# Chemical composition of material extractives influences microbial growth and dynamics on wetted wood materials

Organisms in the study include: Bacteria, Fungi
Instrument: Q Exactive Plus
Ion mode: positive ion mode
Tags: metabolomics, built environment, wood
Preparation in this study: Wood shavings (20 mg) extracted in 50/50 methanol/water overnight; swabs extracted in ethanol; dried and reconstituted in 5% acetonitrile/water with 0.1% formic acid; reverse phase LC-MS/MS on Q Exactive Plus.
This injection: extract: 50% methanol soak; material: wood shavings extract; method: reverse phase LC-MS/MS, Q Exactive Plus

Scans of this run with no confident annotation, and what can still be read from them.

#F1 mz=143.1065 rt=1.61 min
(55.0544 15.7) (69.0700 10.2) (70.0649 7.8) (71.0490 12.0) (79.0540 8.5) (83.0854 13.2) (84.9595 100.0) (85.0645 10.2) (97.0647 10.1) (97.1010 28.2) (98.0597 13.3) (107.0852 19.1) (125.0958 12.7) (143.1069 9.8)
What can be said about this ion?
Likely formula C8H14O2 ([M+H]+, ion C8H15O2+).
Peak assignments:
55.0544: C4H7+ (C4H8O2 lost)
69.0700: C5H9+ (C3H6O2 lost)
71.0490: C4H7O+ (C4H8O lost)
79.0540: C6H7+ (C2H8O2 lost)
83.0854: C6H11+ (C2H4O2 lost)
85.0645: C5H9O+ (C3H6O lost)
97.0647: C6H9O+ (C2H6O lost)
97.1010: C7H13+ (CH2O2 lost)
107.0852: C8H11+ (2 H2O lost)
125.0958: C8H13O+ (H2O lost)
143.1069: C8H15O2+ precursor

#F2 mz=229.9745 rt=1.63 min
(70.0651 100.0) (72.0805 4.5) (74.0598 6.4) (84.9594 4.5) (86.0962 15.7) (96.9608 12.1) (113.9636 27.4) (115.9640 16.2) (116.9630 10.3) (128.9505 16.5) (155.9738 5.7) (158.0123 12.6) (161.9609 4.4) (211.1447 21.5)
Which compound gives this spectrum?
Reads as inorganic or metal-containing ion. A better scan would help confirm this.

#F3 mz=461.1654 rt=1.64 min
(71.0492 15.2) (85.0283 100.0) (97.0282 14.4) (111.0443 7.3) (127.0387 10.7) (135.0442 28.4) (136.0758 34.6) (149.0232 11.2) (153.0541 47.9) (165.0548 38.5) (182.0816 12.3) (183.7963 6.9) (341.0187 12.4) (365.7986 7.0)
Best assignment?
Best ion formula, uncertain: C20H29O12+.
Peak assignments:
71.0492: C4H7O+
85.0283: C4H5O2+
97.0282: C5H5O2+
111.0443: C6H7O2+
127.0387: C6H7O3+
135.0442: C8H7O2+
149.0232: C8H5O3+
153.0541: C8H9O3+
165.0548: C9H9O3+

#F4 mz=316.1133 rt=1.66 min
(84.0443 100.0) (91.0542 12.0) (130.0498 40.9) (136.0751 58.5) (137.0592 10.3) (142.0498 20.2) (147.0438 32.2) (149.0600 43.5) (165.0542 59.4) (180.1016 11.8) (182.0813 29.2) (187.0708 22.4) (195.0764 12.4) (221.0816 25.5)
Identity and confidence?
Best ion formula, uncertain: C12H18N3O7+. Likely class: Carboxylic acids and derivatives.
Peak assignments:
84.0443: C4H6NO+
91.0542: C7H7+
130.0498: C5H8NO3+ (C7H10N2O4 lost)
136.0751: C8H10NO+ (C4H8N2O6 lost)
137.0592: C8H9O2+ (C4H9N3O5 lost)
142.0498: C6H8NO3+ (C6H10N2O4 lost)
147.0438: C9H7O2+ (C3H11N3O5 lost)
149.0600: C9H9O2+ (C3H9N3O5 lost)
165.0542: C9H9O3+ (C3H9N3O4 lost)
180.1016: C10H14NO2+ (C2H4N2O5 lost)
182.0813: C9H12NO3+ (C3H6N2O4 lost)
187.0708: C7H11N2O4+ (C5H7NO3 lost)
195.0764: C9H11N2O3+ (C3H7NO4 lost)

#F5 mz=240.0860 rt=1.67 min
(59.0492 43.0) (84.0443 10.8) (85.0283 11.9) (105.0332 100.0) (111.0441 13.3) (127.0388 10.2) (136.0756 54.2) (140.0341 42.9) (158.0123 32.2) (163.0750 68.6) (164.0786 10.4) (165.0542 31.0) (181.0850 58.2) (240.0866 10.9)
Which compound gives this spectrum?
Best ion formula, uncertain: C11H14NO5+.
Peak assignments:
59.0492: C3H7O+ (C8H7NO4 lost)
84.0443: C4H6NO+ (C7H8O4 lost)
85.0283: C4H5O2+ (C7H9NO3 lost)
105.0332: C7H5O+ (C4H9NO4 lost)
111.0441: C6H7O2+ (C5H7NO3 lost)
127.0388: C6H7O3+ (C5H7NO2 lost)
136.0756: C8H10NO+ (C3H4O4 lost)
140.0341: C6H6NO3+ (C5H8O2 lost)
163.0750: C10H11O2+ (CH3NO3 lost)
165.0542: C9H9O3+ (C2H5NO2 lost)
181.0850: C10H13O3+ (CHNO2 lost)
240.0866: C11H14NO5+ precursor

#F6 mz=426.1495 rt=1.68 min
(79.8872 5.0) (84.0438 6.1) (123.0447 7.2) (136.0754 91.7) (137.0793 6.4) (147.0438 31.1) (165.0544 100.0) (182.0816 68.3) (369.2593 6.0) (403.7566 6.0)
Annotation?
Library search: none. Formula candidates: C18H24N3O9+, score 0.16.

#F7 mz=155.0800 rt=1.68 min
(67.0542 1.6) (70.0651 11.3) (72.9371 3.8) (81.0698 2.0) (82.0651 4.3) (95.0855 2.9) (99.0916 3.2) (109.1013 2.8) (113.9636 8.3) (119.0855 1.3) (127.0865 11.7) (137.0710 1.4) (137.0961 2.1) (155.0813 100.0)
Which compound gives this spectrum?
Likely Cyclo-prolylglycine, O=C1NCC(=O)N2CCCC12 or a close isomer (C7H10N2O2, [M+H]+). Likely class: Carboxylic acids and derivatives.
Peak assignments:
67.0542: C5H7+ (C2H4N2O2 lost)
70.0651: C4H8N+ (C3H3NO2 lost)
81.0698: C6H9+ (CH2N2O2 lost)
82.0651: C5H8N+ (C2H3NO2 lost)
99.0916: C5H11N2+ (C2O2 lost)
127.0865: C6H11N2O+ (CO lost)
137.0710: C7H9N2O+ (H2O lost)
155.0813: C7H11N2O2+ precursor
Candidates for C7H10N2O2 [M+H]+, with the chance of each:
0.85 Cyclo-prolylglycine, O=C1NCC(=O)N2CCCC12
0.15 not listed

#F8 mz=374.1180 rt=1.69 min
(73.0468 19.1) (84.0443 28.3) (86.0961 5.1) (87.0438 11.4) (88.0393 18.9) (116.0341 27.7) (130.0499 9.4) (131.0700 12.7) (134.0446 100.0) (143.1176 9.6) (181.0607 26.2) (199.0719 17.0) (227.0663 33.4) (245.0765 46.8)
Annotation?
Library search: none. Formula candidates: C14H20N3O9+, score 0.11. Losses from the precursor: C5H7NO3 to 245.0765. Fragments with one fitting formula: 130.0499 C5H8NO3+, 116.0341 C4H6NO3+, 88.0393 C3H6NO2+, 87.0438 C4H7O2+, 86.0961 C5H12N+, 84.0443 C4H6NO+. Often a marker: 84.0443 (glutamate or glutamine fragment); isomers are possible.

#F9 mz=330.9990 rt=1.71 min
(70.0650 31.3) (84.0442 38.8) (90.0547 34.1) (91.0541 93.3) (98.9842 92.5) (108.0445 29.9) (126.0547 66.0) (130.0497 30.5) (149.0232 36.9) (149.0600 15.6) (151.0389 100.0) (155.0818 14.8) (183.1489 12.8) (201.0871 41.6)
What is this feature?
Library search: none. No confident formula. Fragments with one fitting formula: 130.0497 C5H8NO3+, 91.0541 C7H7+, 90.0547 C3H8NO2+, 84.0442 C4H6NO+, 70.0650 C4H8N+. Often a marker: 91.0541 (benzyl or tropylium), 84.0442 (glutamate or glutamine fragment), 70.0650 (proline immonium); isomers are possible.

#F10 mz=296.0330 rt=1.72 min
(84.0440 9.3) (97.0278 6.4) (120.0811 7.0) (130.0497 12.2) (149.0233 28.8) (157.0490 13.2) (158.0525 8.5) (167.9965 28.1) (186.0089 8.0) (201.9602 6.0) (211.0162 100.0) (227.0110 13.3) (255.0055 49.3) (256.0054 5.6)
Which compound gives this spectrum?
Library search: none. Formula candidates: C11H10N3O5S+, score 0.75. If right, neutral C11H9N3O5S, [M+H]+. If C11H10N3O5S+: fragment formulas: 255.0055 C9H7N2O5S+, 227.0110 C8H7N2O4S+, 211.0162 C8H7N2O3S+, 167.9965 C3H6NO5S+, 149.0233 C8H5O3+, 120.0811 C8H10N+, 97.0278 C5H5O2+, 84.0440 C4H6NO+.

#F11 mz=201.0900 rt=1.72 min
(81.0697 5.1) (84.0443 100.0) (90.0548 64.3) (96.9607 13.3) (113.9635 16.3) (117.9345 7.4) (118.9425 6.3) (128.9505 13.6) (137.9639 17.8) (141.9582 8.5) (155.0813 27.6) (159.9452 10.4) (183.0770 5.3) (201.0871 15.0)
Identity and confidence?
Best ion formula, uncertain: C11H14NaO2+. This ion alone may not settle the call. Some main peaks are unassigned, so the spectrum may be mixed.

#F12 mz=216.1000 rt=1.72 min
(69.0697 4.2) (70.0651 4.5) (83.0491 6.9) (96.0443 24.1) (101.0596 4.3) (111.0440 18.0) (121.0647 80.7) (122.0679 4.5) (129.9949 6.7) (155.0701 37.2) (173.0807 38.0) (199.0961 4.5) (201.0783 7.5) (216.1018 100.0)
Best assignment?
Best ion formula, uncertain: C13H14NO2+.
Peak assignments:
69.0697: C5H9+ (C8H5NO2 lost)
70.0651: C4H8N+ (C9H6O2 lost)
83.0491: C5H7O+ (C8H7NO lost)
96.0443: C5H6NO+ (C8H8O lost)
101.0596: C5H9O2+ (C8H5N lost)
111.0440: C6H7O2+ (C7H7N lost)
121.0647: C8H9O+ (C5H5NO lost)
216.1018: C13H14NO2+ precursor

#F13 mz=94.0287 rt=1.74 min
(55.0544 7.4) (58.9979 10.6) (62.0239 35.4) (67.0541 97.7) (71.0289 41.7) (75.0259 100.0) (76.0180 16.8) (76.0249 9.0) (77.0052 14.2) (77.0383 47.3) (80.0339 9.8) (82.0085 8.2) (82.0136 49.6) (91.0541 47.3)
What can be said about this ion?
Best ion formula, uncertain: C5H4NO+. This ion alone may not settle the call.

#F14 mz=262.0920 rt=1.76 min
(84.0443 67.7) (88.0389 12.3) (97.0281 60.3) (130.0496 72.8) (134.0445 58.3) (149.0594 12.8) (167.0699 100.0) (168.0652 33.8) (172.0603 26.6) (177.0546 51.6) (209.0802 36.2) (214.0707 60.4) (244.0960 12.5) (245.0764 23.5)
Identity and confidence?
Best ion formula, uncertain: C10H16NO7+.
Peak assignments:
84.0443: C4H6NO+ (C6H10O6 lost)
88.0389: C3H6NO2+ (C7H10O5 lost)
97.0281: C5H5O2+ (C5H11NO5 lost)
130.0496: C5H8NO3+ (C5H8O4 lost)
134.0445: C4H8NO4+ (C6H8O3 lost)
149.0594: C9H9O2+ (CH7NO5 lost)
167.0699: C9H11O3+ (CH5NO4 lost)
168.0652: C8H10NO3+ (C2H6O4 lost)
172.0603: C7H10NO4+ (C3H6O3 lost)
214.0707: C9H12NO5+ (CH4O2 lost)

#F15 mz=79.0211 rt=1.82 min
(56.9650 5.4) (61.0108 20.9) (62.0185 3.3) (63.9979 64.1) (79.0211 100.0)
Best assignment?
Likely Dimethyl sulfoxide, C[S+](C)[O-] or a close isomer (C2H6OS, [M+H]+).
Peak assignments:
61.0108: C2H5S+ (H2O lost)
79.0211: C2H7OS+ precursor
Candidates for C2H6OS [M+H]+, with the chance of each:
0.45 Dimethyl sulfoxide, C[S+](C)[O-]
0.55 not listed

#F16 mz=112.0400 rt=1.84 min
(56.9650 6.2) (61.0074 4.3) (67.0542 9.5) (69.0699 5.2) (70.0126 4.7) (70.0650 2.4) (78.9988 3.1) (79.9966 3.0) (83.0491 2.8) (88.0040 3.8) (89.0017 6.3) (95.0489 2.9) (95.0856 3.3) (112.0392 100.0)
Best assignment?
Likely formula C5H5NO2 ([M+H]+, ion C5H6NO2+).

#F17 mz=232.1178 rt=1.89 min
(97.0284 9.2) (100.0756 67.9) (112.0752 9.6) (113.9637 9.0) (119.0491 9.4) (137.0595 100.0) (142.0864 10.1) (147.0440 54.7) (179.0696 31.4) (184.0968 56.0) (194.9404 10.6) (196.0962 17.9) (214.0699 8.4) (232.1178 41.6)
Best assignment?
Likely formula C10H17NO5 ([M+H]+, ion C10H18NO5+).
Peak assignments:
97.0284: C5H5O2+ (C5H13NO3 lost)
100.0756: C5H10NO+ (C5H8O4 lost)
112.0752: C6H10NO+ (C4H8O4 lost)
119.0491: C8H7O+ (C2H11NO4 lost)
137.0595: C8H9O2+ (C2H9NO3 lost)
142.0864: C7H12NO2+ (C3H6O3 lost)
147.0440: C9H7O2+ (CH11NO3 lost)
179.0696: C10H11O3+ (2 H2O + NH3 lost)
184.0968: C9H14NO3+ (CH4O2 lost)
196.0962: C10H14NO3+ (2 H2O lost)
232.1178: C10H18NO5+ precursor

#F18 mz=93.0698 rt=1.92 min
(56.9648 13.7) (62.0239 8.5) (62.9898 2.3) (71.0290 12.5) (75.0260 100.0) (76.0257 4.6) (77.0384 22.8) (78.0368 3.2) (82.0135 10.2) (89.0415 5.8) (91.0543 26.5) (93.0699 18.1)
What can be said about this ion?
The ion is C7H9+. Some main peaks are unassigned, so the spectrum may be mixed.

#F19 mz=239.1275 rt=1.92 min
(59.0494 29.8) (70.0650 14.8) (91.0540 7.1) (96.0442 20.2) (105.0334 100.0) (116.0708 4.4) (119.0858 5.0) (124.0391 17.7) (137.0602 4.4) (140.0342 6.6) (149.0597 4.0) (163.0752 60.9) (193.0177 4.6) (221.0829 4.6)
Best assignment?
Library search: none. No confident formula. Fragments with one fitting formula: 91.0540 C7H7+, 70.0650 C4H8N+, 59.0494 C3H7O+.

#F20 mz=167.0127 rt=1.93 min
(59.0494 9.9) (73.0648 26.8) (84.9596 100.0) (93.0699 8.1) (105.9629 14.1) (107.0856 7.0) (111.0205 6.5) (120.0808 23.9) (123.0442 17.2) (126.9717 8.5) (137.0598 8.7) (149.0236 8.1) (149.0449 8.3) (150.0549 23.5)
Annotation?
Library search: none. No confident formula. Fragments with one fitting formula: 59.0494 C3H7O+.

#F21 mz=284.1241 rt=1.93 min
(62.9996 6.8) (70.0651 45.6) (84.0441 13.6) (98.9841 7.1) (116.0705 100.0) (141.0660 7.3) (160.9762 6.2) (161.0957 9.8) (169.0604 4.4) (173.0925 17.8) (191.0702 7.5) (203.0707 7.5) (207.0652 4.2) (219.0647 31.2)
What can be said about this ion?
Likely formula C12H17N3O5 ([M+H]+, ion C12H18N3O5+).
Peak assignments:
70.0651: C4H8N+
84.0441: C4H6NO+
116.0705: C5H10NO2+ (C7H8N2O3 lost)
141.0660: C6H9N2O2+ (C6H9NO3 lost)
161.0957: C11H13O+ (CH5N3O4 lost)
169.0604: C7H9N2O3+ (C5H9NO2 lost)
173.0925: C7H13N2O3+ (C5H5NO2 lost)
191.0702: C11H11O3+ (CH7N3O2 lost)
207.0652: C11H11O4+ (CH7N3O lost)
Candidates, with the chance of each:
0.52 O=C1CCC(C(=O)NCC(=O)N2CCCC2C(=O)O)N1 as [M+H]+
0.04 Glu-Gly-Pro, NC(CCC(=O)O)C(=O)NCC(=O)N1CCCC1C(=O)O as [M+H-H2O]+
0.44 not listed

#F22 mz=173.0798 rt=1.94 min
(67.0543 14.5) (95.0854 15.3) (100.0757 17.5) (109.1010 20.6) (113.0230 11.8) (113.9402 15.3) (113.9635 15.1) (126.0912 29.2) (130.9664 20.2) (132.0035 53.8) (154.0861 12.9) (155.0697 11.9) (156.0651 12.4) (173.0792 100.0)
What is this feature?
Best ion formula, uncertain: C8H13O4+. A better scan would help confirm this.

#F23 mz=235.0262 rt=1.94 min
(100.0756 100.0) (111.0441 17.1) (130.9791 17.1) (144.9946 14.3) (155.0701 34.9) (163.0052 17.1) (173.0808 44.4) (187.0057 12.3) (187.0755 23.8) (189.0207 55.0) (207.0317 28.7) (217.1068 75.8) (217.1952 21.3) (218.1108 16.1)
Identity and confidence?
Reads as iron adduct ion (FeC7H15O5+). A better scan would help confirm this.

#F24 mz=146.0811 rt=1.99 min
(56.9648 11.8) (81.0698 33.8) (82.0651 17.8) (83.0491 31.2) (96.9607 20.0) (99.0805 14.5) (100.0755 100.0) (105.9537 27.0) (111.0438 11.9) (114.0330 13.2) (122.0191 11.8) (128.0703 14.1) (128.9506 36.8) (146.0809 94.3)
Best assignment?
Likely formula C6H11NO3 ([M+H]+, ion C6H12NO3+).

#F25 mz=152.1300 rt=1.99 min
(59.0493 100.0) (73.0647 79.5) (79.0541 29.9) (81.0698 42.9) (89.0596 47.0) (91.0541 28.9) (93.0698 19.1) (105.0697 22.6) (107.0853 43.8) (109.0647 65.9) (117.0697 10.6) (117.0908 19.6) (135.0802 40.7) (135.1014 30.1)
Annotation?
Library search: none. No confident formula. Fragments with one fitting formula: 107.0853 C8H11+, 93.0698 C7H9+, 81.0698 C6H9+, 79.0541 C6H7+.

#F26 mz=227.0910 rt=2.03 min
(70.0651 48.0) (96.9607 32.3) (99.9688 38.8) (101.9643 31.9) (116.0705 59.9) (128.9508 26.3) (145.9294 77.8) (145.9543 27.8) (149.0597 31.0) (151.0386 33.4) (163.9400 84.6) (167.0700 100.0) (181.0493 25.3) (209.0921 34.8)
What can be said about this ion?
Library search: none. No confident formula. Losses from the precursor: C2H6O to 181.0493, C2H4O2 to 167.0700. Fragments with one fitting formula: 116.0705 C5H10NO2+, 70.0651 C4H8N+. Often a marker: 70.0651 (proline immonium); isomers are possible.

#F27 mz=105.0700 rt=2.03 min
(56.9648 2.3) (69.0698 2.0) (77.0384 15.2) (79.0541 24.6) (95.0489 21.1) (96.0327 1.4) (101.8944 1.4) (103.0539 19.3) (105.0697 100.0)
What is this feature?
The ion is C8H9+.

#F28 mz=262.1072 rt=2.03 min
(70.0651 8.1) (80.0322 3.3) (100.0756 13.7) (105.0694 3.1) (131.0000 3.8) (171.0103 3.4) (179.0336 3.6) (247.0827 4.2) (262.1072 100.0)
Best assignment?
Best ion formula, uncertain: C14H16NO4+.
Peak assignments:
70.0651: C4H8N+ (C10H8O4 lost)
100.0756: C5H10NO+ (C9H6O3 lost)
105.0694: C8H9+ (C6H7NO4 lost)
179.0336: C9H7O4+ (C5H9N lost)
262.1072: C14H16NO4+ precursor
Candidates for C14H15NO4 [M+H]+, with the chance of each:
0.39 oxazorone, O=c1cc(CN2CCOCC2)c2ccc(O)cc2o1
0.61 not listed

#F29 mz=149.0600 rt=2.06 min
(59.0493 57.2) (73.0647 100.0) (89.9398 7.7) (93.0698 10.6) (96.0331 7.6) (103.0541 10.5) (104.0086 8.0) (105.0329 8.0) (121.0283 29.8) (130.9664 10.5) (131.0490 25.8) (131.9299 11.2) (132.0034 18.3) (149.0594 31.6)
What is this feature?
The ion is C9H9O2+.
